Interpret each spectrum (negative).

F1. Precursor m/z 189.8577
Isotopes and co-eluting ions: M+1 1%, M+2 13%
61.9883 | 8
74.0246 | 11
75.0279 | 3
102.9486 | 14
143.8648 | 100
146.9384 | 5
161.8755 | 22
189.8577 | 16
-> Likely inorganic or metal-containing ion. A better scan would help confirm this. (p = 0.78). tR 1.7 min. Energy setting: 30.

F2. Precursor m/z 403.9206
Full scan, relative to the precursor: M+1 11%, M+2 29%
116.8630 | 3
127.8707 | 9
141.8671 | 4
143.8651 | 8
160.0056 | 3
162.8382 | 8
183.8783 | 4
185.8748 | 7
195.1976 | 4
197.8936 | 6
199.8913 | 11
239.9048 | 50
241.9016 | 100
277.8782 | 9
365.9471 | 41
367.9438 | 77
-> Likely inorganic or metal-containing ion. (p = 0.80). tR 1.7 min. Energy setting: 30.

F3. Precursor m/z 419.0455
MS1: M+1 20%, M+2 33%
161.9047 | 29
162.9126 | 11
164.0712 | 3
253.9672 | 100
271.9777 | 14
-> Likely inorganic or metal-containing ion. (p = 0.80). tR 1.8 min. Energy setting: 30.

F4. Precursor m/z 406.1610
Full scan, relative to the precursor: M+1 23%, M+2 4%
147.0449 | 6 "C9H7O2-"
164.0713 | 100 "C9H10NO2-"
-> Best ion formula, uncertain: C19H24N3O7-. A better scan would help confirm this. (p = 0.84). tR 1.8 min. Energy setting: 30.

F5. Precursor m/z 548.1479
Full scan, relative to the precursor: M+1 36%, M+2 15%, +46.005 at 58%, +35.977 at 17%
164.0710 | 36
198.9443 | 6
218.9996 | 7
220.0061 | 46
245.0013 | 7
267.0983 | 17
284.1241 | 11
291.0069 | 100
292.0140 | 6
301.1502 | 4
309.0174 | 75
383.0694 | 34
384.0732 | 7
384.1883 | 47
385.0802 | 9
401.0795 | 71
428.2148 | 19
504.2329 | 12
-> No formula scored well. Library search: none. tR 1.8 min. Energy setting: 30.

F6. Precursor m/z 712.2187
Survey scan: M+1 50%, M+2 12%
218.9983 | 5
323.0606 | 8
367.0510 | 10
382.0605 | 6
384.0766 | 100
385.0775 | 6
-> Candidate ion formulas, none certain: C30H38N3O17-, score 0.68. If right, neutral C30H39N3O17, [M-H]-. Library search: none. tR 1.8 min. Energy setting: 30.

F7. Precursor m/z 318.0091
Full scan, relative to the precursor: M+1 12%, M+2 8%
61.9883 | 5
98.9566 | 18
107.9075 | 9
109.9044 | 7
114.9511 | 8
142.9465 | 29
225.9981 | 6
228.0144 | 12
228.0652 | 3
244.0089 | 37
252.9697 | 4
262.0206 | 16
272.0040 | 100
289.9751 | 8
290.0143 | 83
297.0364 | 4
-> Neutral losses: CO to 290.0143, CH2O2 to 272.0040, C2H2O3 to 244.0089. Candidate ion formulas, none certain: C10H8NO11-, score 0.84. Assuming C10H8NO11-: fragment formulas: 290.0143 C9H8NO10-, 272.0040 C9H6NO9-, 262.0206 C8H8NO9-, 244.0089 C8H6NO8-, 228.0144 C8H6NO7-. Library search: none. tR 1.8 min. Energy setting: 30.

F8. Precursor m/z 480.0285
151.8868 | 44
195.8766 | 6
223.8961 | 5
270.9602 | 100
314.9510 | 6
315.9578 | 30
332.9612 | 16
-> Likely inorganic or metal-containing ion. (p = 0.80). tR 1.8 min. Energy setting: 30.

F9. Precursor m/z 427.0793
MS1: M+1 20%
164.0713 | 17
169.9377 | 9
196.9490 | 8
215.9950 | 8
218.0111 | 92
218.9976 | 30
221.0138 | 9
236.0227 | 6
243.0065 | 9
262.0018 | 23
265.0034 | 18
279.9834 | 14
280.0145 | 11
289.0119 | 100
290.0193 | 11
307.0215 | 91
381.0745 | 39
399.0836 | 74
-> Neutral losses: CO to 399.0836, CH2O2 to 381.0745. No formula scored well. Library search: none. tR 1.8 min. Energy setting: 30.

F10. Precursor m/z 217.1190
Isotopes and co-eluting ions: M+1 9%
73.0410 | 4 "C2H5N2O-"
80.9653 | 8
130.0871 | 29 "C6H12NO2- (C3H5NO2 lost)"
143.1189 | 16 "C7H15N2O- (C2H2O3 lost)"
187.1086 | 100 "C8H15N2O3- (CH2O lost)"
217.1190 | 53 "C9H17N2O4- (precursor)"
-> [M-H]- of C9H18N2O4; probably Serylleucine, CC(C)CC(NC(=O)C(N)CO)C(=O)O or a near isomer. (p = 0.71). tR 1.8 min. Energy setting: 30.
Ranked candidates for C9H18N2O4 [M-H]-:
- Serylleucine, CC(C)CC(NC(=O)C(N)CO)C(=O)O: 0.39
- Ser-Ile, CCC(C)C(NC(=O)C(N)CO)C(=O)O: 0.12
- something else: 0.49

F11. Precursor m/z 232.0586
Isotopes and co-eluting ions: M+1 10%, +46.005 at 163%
74.0249 | 4
129.9364 | 5
141.9371 | 4
147.0450 | 9 "C9H7O2- from *C(Cc1ccccc1)C(=O)O"
157.9316 | 6
164.0714 | 100 "C9H10NO2- (CHNaO2 lost)"
175.9420 | 4
-> Likely Phenylalanine, NC(Cc1ccccc1)C(=O)O (C9H11NO2, [M-H+HCOONa]-). This ion alone may not settle the call. (p = 0.79). tR 1.8 min. Energy setting: 30.

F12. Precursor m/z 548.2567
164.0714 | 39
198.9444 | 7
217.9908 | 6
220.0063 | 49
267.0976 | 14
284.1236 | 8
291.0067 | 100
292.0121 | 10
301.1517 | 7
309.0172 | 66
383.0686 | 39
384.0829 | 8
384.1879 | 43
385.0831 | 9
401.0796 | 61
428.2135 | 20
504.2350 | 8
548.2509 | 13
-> Best ion formula, uncertain: C22H38N5O11-. The spectrum may be mixed. tR 1.8 min. Energy setting: 30.

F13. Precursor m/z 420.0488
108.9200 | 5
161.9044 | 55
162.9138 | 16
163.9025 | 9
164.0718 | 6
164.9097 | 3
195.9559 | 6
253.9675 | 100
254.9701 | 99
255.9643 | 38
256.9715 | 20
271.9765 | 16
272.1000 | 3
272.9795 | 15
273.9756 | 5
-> Likely inorganic or metal-containing ion. (p = 0.80). tR 1.8 min. Energy setting: 30.

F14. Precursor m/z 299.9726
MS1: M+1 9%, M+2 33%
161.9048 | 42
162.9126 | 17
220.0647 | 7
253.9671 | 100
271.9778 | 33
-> Likely inorganic or metal-containing ion. (p = 0.80). tR 1.8 min. Energy setting: 30.

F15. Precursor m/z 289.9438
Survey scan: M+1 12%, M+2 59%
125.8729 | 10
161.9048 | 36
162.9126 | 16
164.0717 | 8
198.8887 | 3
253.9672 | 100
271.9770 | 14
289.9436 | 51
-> Likely inorganic or metal-containing ion. (p = 0.80). tR 1.8 min. Energy setting: 30.

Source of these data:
Source: Mus musculus
Acquired on: Thermo Orbitrap Exploris 120
This injection: extract: 80% methanol-water; strain: C57BL/6J; treatment: saline control (gavage); material: ileal contents; dose: 0 mg/kg; time: 8 weeks
Data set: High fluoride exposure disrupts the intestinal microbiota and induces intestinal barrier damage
